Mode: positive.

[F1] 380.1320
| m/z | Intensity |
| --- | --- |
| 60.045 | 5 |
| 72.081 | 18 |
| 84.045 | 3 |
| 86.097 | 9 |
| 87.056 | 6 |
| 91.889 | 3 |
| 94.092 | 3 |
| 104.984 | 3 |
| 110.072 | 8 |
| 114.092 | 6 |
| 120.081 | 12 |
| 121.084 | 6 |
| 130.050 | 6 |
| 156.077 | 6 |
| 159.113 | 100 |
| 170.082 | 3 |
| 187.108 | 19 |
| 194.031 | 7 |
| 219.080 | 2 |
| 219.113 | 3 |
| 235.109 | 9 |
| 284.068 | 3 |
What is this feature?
Fragments with one fitting formula: 159.113 C7H15N2O2+, 130.050 C5H8NO3+, 120.081 C8H10N+, 114.092 C6H12NO+, 110.072 C5H8N3+, 87.056 C3H7N2O+, 86.097 C5H12N+, 72.081 C4H10N+, 60.045 C2H6NO+. Formula candidates: C14H18N7O6+ (80% of fragment height). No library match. Retention time: 4.7 min.

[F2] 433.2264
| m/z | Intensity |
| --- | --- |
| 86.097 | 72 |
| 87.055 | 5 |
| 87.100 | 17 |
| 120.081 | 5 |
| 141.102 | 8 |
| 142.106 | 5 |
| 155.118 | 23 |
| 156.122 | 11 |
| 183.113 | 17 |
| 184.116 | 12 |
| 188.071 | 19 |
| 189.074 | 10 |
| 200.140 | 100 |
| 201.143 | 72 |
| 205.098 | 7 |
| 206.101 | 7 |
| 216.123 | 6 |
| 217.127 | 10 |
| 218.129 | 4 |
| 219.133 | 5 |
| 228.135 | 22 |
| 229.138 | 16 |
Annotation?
Fragments with one fitting formula: 155.118 C8H15N2O+, 141.102 C7H13N2O+, 120.081 C8H10N+, 86.097 C5H12N+. No confident formula. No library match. Retention time: 4.6 min.

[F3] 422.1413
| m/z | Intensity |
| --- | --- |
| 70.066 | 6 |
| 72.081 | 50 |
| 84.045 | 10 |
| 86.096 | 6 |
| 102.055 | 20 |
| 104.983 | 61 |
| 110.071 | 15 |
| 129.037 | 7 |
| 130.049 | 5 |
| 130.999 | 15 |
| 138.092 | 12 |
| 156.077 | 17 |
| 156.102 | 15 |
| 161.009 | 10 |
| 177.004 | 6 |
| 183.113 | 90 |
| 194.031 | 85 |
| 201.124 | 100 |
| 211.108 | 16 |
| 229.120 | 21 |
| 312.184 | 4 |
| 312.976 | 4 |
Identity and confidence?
Fragments with one fitting formula: 156.102 C8H14NO2+, 156.077 C6H10N3O2+, 138.092 C8H12NO+, 110.071 C5H8N3+, 102.055 C4H8NO2+, 86.096 C5H12N+, 84.045 C4H6NO+, 72.081 C4H10N+, 70.066 C4H8N+. No confident formula. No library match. Retention time: 4.6 min.

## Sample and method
Mass spectrometer: Q Exactive
Material: Onions
Method: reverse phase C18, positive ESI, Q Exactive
Extract: methanol-water 1:1
Title: Burger ingredients common human diet
